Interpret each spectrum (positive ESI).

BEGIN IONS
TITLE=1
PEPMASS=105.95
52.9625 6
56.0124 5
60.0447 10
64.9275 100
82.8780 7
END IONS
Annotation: Likely inorganic or metal-containing ion. Retention 8.8 min.

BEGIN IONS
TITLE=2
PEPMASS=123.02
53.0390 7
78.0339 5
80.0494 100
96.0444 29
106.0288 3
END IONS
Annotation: No confident match or formula. Retention 8.6 min.

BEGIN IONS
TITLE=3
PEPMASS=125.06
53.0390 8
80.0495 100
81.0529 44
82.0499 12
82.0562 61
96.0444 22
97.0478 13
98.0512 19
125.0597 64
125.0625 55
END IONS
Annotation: By mass alone: 96.0444 C5H6NO+, 80.0495 C5H6N+, 53.0390 C4H5+. Retention 8.6 min.

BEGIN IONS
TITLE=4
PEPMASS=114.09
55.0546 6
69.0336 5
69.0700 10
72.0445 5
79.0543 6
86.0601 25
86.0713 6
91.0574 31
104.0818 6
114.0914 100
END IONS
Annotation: By mass alone: 86.0713 C3H8N3+, 86.0601 C4H8NO+, 72.0445 C3H6NO+, 69.0700 C5H9+, 69.0336 C4H5O+, 55.0546 C4H7+. Retention 8.5 min.

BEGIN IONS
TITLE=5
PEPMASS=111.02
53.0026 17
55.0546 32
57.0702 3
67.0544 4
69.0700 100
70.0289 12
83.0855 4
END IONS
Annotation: Not annotated. Retention 8.9 min.

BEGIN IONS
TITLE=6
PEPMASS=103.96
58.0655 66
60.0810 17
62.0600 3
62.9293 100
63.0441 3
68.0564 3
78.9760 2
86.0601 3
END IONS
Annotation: No annotation. Retention 8.8 min.

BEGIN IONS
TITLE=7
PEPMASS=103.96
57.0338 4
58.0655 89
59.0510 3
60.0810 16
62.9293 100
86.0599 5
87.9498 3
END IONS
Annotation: Unassigned. Retention 8.9 min.

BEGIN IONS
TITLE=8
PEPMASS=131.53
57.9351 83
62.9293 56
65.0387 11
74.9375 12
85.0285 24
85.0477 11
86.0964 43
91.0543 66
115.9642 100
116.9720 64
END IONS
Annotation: Unassigned. Retention 8.8 min.

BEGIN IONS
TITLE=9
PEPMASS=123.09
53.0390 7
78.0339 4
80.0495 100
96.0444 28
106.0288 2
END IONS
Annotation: By mass alone: 80.0495 C5H6N+. Retention 8.6 min.

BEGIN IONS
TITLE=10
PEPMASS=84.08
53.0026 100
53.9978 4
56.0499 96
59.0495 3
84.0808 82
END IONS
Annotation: By mass alone: 56.0499 C3H6N+. Retention 8.7 min.

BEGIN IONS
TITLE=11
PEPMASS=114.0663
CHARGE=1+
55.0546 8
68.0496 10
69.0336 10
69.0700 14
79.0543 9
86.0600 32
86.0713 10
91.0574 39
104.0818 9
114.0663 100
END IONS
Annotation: By mass alone: 86.0713 C3H8N3+, 86.0600 C4H8NO+, 69.0700 C5H9+, 69.0336 C4H5O+, 68.0496 C4H6N+, 55.0546 C4H7+. Retention 8.8 min.

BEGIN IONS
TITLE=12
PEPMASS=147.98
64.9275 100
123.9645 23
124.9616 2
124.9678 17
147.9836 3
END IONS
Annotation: Likely inorganic or metal-containing ion. Retention 8.9 min.

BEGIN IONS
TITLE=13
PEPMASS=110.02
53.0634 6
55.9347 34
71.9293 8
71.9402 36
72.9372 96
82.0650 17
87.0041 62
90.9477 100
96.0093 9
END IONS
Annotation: Likely inorganic or metal-containing ion. Retention 8.8 min.

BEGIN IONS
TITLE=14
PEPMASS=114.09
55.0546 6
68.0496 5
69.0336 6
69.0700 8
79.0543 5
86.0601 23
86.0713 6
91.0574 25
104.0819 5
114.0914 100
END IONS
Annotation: By mass alone: 86.0713 C3H8N3+, 86.0601 C4H8NO+, 69.0700 C5H9+, 69.0336 C4H5O+, 68.0496 C4H6N+, 55.0546 C4H7+. Retention 8.7 min.

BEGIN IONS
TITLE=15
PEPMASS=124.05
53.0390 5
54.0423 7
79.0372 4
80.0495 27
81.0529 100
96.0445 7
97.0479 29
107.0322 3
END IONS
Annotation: By mass alone: 96.0445 C5H6NO+, 80.0495 C5H6N+. Retention 8.6 min.

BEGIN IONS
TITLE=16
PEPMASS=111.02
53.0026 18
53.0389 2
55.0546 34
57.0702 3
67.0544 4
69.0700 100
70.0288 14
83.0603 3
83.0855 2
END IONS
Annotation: Unassigned. Retention 8.7 min.

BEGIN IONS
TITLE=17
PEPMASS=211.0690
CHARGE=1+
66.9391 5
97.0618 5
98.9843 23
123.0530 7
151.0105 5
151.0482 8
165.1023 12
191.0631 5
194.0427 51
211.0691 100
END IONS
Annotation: Unknown. Retention 8.8 min.

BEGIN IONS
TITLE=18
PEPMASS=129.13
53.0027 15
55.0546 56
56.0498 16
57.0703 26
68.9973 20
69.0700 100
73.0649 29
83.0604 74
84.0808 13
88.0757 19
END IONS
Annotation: Not annotated. Retention 8.9 min.

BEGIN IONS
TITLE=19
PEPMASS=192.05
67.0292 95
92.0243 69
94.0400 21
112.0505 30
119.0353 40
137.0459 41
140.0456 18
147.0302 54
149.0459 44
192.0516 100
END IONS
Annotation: By mass alone: 149.0459 C6H5N4O+, 140.0456 C5H6N3O2+, 137.0459 C5H5N4O+, 119.0353 C5H3N4+, 112.0505 C4H6N3O+, 94.0400 C4H4N3+, 92.0243 C4H2N3+, 67.0292 C3H3N2+. Retention 8.5 min.

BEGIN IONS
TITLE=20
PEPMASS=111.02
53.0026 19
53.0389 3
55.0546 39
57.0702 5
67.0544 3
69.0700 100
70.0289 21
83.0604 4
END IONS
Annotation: No annotation. Retention 8.5 min.

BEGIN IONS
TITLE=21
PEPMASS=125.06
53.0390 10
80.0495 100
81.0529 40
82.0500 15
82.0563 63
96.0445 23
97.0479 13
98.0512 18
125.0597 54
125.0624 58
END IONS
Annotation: By mass alone: 96.0445 C5H6NO+, 80.0495 C5H6N+, 53.0390 C4H5+. Retention 8.7 min.

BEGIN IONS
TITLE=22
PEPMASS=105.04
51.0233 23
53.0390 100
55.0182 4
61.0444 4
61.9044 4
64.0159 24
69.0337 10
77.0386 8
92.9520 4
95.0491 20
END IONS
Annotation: Not annotated. Retention 8.9 min.

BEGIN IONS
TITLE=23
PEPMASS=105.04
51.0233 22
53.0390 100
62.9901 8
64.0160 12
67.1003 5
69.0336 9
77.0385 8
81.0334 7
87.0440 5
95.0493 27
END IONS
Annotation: Unknown. Retention 8.6 min.

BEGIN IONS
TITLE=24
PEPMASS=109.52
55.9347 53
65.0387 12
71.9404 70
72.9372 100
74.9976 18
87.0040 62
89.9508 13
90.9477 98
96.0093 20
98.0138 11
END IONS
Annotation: Likely inorganic or metal-containing ion. Retention 8.7 min.

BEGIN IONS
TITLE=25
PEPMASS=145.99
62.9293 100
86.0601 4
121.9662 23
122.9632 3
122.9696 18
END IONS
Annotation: Likely inorganic or metal-containing ion. Retention 8.9 min.

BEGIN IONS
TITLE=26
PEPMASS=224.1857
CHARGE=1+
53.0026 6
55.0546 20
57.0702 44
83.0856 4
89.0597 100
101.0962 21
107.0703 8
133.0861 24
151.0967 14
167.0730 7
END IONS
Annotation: By mass alone: 151.0967 C6H15O4+, 107.0703 C4H11O3+. Retention 9.0 min.

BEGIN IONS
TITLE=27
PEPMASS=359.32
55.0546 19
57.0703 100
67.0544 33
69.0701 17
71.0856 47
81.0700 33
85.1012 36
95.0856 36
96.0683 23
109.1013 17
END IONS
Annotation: By mass alone: 109.1013 C8H13+, 95.0856 C7H11+, 85.1012 C6H13+, 81.0700 C6H9+, 71.0856 C5H11+, 69.0701 C5H9+, 67.0544 C5H7+, 57.0703 C4H9+, 55.0546 C4H7+. Retention 8.6 min.

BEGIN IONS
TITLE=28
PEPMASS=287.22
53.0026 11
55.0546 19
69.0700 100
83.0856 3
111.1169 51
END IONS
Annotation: By mass alone: 111.1169 C8H15+, 69.0700 C5H9+, 55.0546 C4H7+. Retention 8.5 min.

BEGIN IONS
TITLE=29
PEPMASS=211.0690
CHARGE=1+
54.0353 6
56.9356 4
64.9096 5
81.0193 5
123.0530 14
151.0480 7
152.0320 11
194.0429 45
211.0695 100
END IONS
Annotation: Unassigned. Retention 8.6 min.

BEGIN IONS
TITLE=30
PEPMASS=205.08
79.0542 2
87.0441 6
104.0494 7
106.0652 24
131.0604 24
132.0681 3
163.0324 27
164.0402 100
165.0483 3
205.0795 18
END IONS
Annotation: By mass alone: 131.0604 C8H7N2+, 106.0652 C7H8N+, 104.0494 C7H6N+, 87.0441 C4H7O2+. Retention 8.8 min.

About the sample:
MS platform: Q Exactive
This injection: method: MS/MS fragmentation, positive mode; run type: standard; material: metabolite standard mixture 2 (amino acids, organic acids, sugars, lactones, carnitine, choline)
Project: Glasgow Polyomics Metabolite Standards (mainly amino acid, sugar, nucleotide, and TCA cycle metabolism) measured with pHILIC and HILIC gradients
Accession: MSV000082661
